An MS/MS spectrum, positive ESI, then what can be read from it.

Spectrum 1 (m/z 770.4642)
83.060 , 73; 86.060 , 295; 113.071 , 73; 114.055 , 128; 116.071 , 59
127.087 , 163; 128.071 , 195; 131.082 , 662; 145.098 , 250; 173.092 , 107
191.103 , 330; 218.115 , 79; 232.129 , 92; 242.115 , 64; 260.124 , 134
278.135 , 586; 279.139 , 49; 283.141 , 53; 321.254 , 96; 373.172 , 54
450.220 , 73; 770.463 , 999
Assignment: Low-mass fragments fit 116.071 C5H10NO2+, 114.055 C5H8NO2+, 113.071 C5H9N2O+, 86.060 C4H8NO+, 83.060 C4H7N2+. No formula scored well. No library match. RT 11.7 min.

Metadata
Organism: Vibrio coralliilyticus
Instrument: impact II
Study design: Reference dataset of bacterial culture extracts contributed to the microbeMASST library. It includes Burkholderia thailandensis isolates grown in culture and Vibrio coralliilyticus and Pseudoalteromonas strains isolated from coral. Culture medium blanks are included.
This injection: material: bacterial culture from coral isolate; extract: fresh (wet) material
